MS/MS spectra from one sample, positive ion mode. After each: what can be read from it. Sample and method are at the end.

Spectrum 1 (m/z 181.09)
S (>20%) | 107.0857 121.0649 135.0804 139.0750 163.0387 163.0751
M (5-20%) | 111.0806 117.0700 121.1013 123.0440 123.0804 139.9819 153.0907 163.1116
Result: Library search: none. Formula: undetermined. RT 0.7 min.

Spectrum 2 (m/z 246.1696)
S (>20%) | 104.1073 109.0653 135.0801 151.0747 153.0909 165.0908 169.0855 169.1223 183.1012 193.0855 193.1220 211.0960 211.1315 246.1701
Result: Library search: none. Formula: undetermined. Low-mass fragments fit 169.1223 C10H17O2+, 104.1073 C5H14NO+. Possible markers: 104.1073 (choline). RT 0.6 min.

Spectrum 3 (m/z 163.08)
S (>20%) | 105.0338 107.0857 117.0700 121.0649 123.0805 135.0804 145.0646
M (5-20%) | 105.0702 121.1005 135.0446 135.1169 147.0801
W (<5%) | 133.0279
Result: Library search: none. Formula: undetermined. RT 0.4 min.

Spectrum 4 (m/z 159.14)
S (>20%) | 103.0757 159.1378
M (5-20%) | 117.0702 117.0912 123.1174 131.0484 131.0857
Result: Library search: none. Formula: undetermined. Low-mass fragments fit 117.0912 C6H13O2+, 103.0757 C5H11O2+. RT 0.4 min.

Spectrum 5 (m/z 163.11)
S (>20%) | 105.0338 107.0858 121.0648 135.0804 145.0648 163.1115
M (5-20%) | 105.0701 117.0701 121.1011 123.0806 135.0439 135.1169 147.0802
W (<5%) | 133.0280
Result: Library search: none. Formula: undetermined. Low-mass fragments fit 135.1169 C10H15+, 135.0804 C9H11O+, 123.0806 C8H11O+, 121.0648 C8H9O+, 117.0701 C9H9+, 107.0858 C8H11+, 105.0701 C8H9+. RT 0.5 min.

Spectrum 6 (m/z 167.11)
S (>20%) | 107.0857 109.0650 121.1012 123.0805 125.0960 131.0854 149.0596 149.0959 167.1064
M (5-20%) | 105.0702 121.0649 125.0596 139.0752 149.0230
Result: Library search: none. Formula: undetermined. RT 0.6 min.

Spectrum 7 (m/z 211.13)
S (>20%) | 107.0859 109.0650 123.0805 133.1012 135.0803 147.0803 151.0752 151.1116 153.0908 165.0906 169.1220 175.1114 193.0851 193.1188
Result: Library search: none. Formula: undetermined. Low-mass fragments fit 135.0803 C9H11O+. RT 0.6 min.

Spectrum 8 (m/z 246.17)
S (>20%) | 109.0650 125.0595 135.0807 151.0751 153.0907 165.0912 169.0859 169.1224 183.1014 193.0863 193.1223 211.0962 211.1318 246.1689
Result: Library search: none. Formula: undetermined. Low-mass fragments fit 169.1224 C10H17O2+. RT 0.7 min.

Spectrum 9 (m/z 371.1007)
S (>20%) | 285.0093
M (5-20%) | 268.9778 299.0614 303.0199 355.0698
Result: Likely siloxane background ion. RT 0.5 min.

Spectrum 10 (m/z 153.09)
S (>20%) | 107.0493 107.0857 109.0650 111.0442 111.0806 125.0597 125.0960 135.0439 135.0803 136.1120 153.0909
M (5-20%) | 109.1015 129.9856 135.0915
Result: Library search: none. Formula: undetermined. Low-mass fragments fit 135.0803 C9H11O+, 125.0960 C8H13O+, 125.0597 C7H9O2+, 111.0806 C7H11O+, 111.0442 C6H7O2+, 109.1015 C8H13+, 109.0650 C7H9O+, 107.0857 C8H11+, 107.0493 C7H7O+. RT 0.6 min.

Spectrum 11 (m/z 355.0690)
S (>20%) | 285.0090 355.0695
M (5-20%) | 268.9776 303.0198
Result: Likely siloxane background ion. A better scan would help confirm this. RT 0.4 min.

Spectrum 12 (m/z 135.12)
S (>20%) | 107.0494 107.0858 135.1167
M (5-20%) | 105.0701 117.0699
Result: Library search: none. Formula: undetermined. RT 0.5 min.

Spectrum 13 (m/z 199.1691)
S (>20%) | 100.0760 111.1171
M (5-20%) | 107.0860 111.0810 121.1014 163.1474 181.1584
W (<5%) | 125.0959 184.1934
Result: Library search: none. Formula: undetermined. Low-mass fragments fit 111.1171 C8H15+, 111.0810 C7H11O+. RT 0.4 min.

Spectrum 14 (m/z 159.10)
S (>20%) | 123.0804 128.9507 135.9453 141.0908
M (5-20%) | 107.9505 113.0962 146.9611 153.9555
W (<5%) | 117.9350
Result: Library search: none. Formula: undetermined. Low-mass fragments fit 141.0908 C8H13O2+, 113.0962 C7H13O+. RT 0.6 min.

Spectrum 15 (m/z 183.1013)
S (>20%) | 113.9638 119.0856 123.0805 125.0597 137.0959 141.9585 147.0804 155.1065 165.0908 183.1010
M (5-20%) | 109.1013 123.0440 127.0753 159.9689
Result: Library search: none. Formula: undetermined. Low-mass fragments fit 155.1065 C9H15O2+, 137.0959 C9H13O+, 127.0753 C7H11O2+, 125.0597 C7H9O2+, 123.0805 C8H11O+, 123.0440 C7H7O2+, 119.0856 C9H11+, 109.1013 C8H13+. RT 0.5 min.

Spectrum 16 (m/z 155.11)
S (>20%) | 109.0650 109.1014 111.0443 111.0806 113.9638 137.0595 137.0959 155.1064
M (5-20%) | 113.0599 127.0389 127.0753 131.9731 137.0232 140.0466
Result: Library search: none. Formula: undetermined. RT 0.6 min.

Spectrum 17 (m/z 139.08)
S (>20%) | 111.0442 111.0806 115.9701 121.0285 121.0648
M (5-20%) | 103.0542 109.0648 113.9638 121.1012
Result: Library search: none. Formula: undetermined. RT 0.6 min.

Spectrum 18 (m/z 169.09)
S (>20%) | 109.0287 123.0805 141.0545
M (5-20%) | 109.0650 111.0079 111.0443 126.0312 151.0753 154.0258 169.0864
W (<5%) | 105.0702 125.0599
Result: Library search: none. Formula: undetermined. RT 0.7 min.

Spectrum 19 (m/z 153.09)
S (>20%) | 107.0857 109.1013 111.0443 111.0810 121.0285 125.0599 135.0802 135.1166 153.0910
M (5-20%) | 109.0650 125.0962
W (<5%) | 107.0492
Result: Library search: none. Formula: undetermined. Low-mass fragments fit 135.0802 C9H11O+, 125.0962 C8H13O+, 125.0599 C7H9O2+, 111.0810 C7H11O+, 111.0443 C6H7O2+, 109.1013 C8H13+, 109.0650 C7H9O+, 107.0857 C8H11+. RT 0.5 min.

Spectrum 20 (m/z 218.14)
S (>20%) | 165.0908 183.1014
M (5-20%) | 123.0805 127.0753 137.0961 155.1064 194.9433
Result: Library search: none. Formula: undetermined. Low-mass fragments fit 155.1064 C9H15O2+, 127.0753 C7H11O2+. RT 0.7 min.

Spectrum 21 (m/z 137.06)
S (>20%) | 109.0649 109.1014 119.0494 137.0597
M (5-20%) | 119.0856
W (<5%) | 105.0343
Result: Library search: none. Formula: undetermined. Low-mass fragments fit 109.0649 C7H9O+. RT 0.5 min.

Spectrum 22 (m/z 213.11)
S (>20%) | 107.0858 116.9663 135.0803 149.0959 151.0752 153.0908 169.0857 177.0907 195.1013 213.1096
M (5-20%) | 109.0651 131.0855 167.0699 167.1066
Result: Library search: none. Formula: undetermined. Low-mass fragments fit 149.0959 C10H13O+. RT 0.6 min.

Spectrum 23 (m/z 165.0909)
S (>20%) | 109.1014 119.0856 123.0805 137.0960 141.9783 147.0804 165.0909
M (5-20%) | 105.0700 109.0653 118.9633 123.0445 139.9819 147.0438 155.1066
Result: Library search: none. Formula: undetermined. Low-mass fragments fit 137.0960 C9H13O+, 123.0805 C8H11O+, 123.0445 C7H7O2+, 119.0856 C9H11+, 109.1014 C8H13+, 109.0653 C7H9O+, 105.0700 C8H9+. RT 0.7 min.

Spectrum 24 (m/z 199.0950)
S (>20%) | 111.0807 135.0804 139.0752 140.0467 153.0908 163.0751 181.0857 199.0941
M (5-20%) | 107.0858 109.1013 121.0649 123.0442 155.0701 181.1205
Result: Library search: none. Formula: undetermined. Low-mass fragments fit 155.0701 C8H11O3+, 135.0804 C9H11O+, 123.0442 C7H7O2+, 121.0649 C8H9O+, 111.0807 C7H11O+, 109.1013 C8H13+, 107.0858 C8H11+. RT 0.7 min.

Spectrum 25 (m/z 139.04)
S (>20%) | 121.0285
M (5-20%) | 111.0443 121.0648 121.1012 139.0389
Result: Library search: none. Formula: undetermined. Low-mass fragments fit 111.0443 C6H7O2+. RT 0.4 min.

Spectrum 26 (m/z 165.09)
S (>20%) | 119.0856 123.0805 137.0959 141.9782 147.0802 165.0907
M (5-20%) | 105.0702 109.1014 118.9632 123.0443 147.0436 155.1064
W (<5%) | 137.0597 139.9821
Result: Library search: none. Formula: undetermined. Low-mass fragments fit 137.0959 C9H13O+, 123.0805 C8H11O+, 123.0443 C7H7O2+, 119.0856 C9H11+, 109.1014 C8H13+, 105.0702 C8H9+. RT 0.6 min.

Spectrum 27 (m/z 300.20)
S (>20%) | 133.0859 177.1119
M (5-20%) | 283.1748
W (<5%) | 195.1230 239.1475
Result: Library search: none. Formula: undetermined. RT 0.7 min.

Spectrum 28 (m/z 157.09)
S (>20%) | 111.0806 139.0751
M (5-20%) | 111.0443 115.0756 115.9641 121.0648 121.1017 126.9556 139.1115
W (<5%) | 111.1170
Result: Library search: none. Formula: undetermined. RT 0.6 min.

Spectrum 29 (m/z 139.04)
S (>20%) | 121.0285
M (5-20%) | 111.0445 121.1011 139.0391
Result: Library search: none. Formula: undetermined. Low-mass fragments fit 111.0445 C6H7O2+. RT 0.5 min.

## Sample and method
Listed for the study as a whole: Homo sapiens, Felis catus
Acquired on: qExactive
Study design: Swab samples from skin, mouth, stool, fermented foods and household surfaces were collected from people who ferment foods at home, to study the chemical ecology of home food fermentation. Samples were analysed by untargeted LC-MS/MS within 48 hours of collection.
Sample metadata: extract: 70% methanol swab extract; method: C18 reversed phase, positive mode, QExactive, data-dependent MS/MS
Data set: Fermentation Festival Samples GNPS
